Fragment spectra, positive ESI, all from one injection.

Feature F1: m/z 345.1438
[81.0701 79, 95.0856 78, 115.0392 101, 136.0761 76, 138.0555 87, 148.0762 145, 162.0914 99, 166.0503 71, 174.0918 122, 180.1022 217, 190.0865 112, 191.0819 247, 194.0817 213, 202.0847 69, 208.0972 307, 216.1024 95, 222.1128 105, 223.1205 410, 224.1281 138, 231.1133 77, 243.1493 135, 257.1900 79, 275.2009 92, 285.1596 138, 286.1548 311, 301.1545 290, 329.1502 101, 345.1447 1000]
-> Losses from the precursor: CO2 to 301.1545, C5H7NO3 to 216.1024. Fragments with one fitting formula: 138.0555 C7H8NO2+, 136.0761 C8H10NO+, 115.0392 C5H7O3+, 95.0856 C7H11+, 81.0701 C6H9+. RT 3.6 min.

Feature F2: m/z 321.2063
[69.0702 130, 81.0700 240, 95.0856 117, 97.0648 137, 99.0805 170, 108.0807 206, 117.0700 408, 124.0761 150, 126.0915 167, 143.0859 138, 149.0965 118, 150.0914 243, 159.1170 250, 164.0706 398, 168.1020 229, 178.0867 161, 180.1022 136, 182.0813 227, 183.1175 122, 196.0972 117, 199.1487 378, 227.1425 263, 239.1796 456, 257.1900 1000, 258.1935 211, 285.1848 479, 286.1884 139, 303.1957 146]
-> Losses from the precursor: H2O to 303.1957, 2 H2O to 285.1848, CH2O2 + H2O to 257.1900. Likely formula C19H28O4 ([M+H]+, ion C19H29O4+). RT 3.6 min.

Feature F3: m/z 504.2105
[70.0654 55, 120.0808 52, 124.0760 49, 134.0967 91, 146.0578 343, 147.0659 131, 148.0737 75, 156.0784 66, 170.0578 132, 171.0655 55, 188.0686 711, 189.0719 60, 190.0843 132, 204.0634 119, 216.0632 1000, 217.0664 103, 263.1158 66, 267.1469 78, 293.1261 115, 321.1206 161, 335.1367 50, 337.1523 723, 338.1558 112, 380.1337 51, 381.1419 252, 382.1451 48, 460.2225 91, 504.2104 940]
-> Likely formula C26H31N3O6 ([M+Na]+, ion C26H31N3NaO6+). Another ion of the same compound would help confirm this. RT 3.6 min.

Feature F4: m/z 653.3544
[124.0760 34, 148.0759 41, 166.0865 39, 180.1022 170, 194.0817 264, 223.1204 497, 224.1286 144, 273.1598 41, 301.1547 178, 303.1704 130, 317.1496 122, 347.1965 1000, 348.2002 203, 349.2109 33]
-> Ranked ion formulas (unconfirmed): C35H49N4O8+ (score 0.10, explains 95%). RT 3.7 min.

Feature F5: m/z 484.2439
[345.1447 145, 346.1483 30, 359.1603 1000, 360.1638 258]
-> Likely formula C26H33N3O6 ([M+H]+, ion C26H34N3O6+). A better scan would help confirm this. RT 3.8 min.

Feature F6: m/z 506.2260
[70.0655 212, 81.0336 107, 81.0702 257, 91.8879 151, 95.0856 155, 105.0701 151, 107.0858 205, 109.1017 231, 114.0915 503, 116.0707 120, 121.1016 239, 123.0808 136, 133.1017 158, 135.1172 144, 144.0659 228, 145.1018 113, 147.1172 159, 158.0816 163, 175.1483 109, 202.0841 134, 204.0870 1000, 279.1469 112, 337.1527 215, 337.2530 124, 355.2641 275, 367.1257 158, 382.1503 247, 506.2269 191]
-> Fragments with one fitting formula: 144.0659 C6H10NO3+, 121.1016 C9H13+, 114.0915 C6H12NO+, 109.1017 C8H13+, 81.0702 C6H9+. RT 3.8 min.

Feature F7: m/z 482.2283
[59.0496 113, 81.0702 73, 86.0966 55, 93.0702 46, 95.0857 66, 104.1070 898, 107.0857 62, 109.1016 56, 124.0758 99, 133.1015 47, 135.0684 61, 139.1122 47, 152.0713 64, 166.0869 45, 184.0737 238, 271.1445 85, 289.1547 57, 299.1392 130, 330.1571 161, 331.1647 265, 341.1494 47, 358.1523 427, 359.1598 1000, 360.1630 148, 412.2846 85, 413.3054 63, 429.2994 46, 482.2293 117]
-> Fragments with one fitting formula: 124.0758 C7H10NO+, 104.1070 C5H14NO+, 95.0857 C7H11+, 81.0702 C6H9+, 59.0496 C3H7O+. Ranked ion formulas (unconfirmed): C26H32N3O6+ (score 0.52, explains 88%). Top candidate: [M+H]+ of C26H31N3O6. RT 4.0 min.

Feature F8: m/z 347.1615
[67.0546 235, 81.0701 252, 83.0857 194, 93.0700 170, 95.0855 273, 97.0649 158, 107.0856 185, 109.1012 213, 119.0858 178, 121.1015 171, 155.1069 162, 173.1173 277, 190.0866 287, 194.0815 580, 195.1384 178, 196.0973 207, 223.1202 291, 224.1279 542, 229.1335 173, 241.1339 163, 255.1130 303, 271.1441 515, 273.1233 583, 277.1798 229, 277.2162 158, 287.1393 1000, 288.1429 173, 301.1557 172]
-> Losses from the precursor: CH2O2 to 301.1557. Fragments with one fitting formula: 173.1173 C9H17O3+, 109.1012 C8H13+, 95.0855 C7H11+, 81.0701 C6H9+, 67.0546 C5H7+. RT 4.0 min.

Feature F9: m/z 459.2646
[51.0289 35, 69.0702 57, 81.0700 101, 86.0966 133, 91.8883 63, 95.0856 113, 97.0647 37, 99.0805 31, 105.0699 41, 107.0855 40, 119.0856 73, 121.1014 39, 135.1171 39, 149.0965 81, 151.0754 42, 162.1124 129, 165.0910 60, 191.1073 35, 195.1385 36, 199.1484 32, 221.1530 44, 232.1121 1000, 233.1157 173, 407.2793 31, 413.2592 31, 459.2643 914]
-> Fragments with one fitting formula: 162.1124 C7H16NO3+, 149.0965 C10H13O+, 95.0856 C7H11+, 86.0966 C5H12N+, 81.0700 C6H9+. Ranked ion formulas (unconfirmed): C29H35N2O3+ (score 0.85, explains 82%); C21H39N4O5S+ (score 0.09, explains 93%). Top candidate: [M+H]+ of C29H34N2O3. RT 4.2 min.

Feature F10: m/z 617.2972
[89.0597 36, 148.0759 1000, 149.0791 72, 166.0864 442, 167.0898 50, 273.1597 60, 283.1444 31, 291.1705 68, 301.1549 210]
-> Ion formula probably C34H41N4O7+. Another ion of the same compound would help confirm this. RT 4.2 min.

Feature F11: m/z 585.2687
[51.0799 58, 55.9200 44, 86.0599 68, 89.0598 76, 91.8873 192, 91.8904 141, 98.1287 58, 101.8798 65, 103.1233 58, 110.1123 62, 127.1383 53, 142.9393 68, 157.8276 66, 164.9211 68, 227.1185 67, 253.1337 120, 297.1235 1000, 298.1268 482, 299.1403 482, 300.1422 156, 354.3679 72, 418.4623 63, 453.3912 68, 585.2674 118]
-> Fragments with one fitting formula: 103.1233 C5H15N2+, 89.0598 C4H9O2+, 86.0599 C4H8NO+. RT 4.3 min.

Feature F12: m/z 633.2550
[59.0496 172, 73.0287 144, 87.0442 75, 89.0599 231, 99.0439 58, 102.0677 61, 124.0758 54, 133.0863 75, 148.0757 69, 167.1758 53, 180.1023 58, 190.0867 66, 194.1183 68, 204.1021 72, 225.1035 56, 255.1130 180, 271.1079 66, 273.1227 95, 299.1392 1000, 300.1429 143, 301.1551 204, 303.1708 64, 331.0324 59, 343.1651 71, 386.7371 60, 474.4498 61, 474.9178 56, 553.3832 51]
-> Fragments with one fitting formula: 133.0863 C6H13O3+, 89.0599 C4H9O2+, 87.0442 C4H7O2+, 73.0287 C3H5O2+, 59.0496 C3H7O+. RT 4.3 min.

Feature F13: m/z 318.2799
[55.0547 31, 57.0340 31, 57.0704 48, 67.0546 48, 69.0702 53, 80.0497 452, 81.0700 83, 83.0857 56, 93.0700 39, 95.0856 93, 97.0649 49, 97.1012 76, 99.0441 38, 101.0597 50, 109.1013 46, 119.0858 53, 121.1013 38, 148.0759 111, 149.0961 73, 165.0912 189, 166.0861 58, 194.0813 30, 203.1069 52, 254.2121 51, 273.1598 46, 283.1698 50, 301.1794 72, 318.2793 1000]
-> Ion formula probably C21H36NO+. RT 4.4 min.
Chance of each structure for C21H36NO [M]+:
- CC(=O)CCCCCCCCCCCCCC[n+]1ccccc1 (in silico) 0.06
- 16-pyridin-1-ium-1-ylhexadecanal, O=CCCCCCCCCCCCCCCC[n+]1ccccc1 0.05
- none of these 0.89

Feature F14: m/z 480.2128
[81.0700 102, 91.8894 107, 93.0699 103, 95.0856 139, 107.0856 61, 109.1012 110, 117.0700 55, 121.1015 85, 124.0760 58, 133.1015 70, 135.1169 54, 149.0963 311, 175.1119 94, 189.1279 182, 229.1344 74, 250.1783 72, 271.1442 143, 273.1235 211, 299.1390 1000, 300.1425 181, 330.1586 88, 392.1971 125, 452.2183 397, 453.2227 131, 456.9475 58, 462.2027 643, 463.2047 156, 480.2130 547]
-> Losses from the precursor: H2O to 462.2027, CO to 452.2183. Ion formula probably C26H30N3O6+. RT 4.4 min.
Chance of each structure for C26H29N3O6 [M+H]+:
- C=CC1=C(C)C(=Cc2[nH]c(Cc3[nH]c(C=O)c(C)c3CCC(=O)O)c(CCC(=O)O)c2C)NC1=O 0.05
- C=CC1=C(C)C(=O)NC1=Cc1[nH]c(Cc2[nH]c(C=O)c(C)c2CCC(=O)O)c(CCC(=O)O)c1C 0.05
- none of these 0.90

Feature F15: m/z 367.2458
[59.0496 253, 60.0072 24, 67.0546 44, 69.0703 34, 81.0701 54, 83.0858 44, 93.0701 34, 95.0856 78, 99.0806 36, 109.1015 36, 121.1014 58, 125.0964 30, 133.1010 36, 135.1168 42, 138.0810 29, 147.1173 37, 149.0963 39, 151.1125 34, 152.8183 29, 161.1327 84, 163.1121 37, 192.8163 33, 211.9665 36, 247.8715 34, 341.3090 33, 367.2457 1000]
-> Ion formula probably C19H36NaO5+. This spectrum alone may not be enough to confirm it. RT 4.4 min.
Chance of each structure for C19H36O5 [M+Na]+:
- bempedoic acid, CC(C)(CCCCCC(O)CCCCCC(C)(C)C(=O)O)C(=O)O 0.16
- none of these 0.84

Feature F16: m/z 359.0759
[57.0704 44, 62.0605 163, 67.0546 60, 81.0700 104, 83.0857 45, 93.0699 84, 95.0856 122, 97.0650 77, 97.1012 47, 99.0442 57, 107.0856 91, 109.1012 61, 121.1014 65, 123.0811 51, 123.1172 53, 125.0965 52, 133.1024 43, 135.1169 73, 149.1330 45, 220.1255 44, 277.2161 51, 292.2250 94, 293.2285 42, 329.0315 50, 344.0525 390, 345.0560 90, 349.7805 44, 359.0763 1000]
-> Fragments with one fitting formula: 107.0856 C8H11+, 95.0856 C7H11+, 93.0699 C7H9+, 81.0700 C6H9+, 62.0605 C2H8NO+. RT 4.5 min.

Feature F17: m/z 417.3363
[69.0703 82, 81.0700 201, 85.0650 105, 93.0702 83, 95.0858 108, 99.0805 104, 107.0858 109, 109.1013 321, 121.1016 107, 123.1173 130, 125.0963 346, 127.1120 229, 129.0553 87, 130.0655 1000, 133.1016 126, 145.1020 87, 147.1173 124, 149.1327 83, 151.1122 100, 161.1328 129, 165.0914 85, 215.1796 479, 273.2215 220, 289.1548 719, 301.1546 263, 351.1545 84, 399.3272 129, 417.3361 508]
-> Losses from the precursor: H2O to 399.3272. Composition C27H45O3+; not identified further. RT 4.6 min.

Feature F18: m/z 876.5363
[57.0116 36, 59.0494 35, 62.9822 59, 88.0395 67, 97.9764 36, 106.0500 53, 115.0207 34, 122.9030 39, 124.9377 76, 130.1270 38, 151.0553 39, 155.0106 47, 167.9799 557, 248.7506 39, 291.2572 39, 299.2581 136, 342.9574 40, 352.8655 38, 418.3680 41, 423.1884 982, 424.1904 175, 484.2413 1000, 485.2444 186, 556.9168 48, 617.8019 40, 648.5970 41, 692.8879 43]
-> Fragments with one fitting formula: 106.0500 C3H8NO3+, 88.0395 C3H6NO2+. RT 5.0 min.

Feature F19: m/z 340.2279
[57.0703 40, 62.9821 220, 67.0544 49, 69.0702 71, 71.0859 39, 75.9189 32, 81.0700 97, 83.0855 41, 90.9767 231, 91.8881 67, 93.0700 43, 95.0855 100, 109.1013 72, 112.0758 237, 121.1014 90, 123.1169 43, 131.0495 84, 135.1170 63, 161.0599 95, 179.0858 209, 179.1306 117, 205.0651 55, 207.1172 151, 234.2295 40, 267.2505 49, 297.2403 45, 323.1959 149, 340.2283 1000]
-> Composition C17H35NNaO2S+; not identified further. Another ion of the same compound would help confirm this. RT 5.4 min.
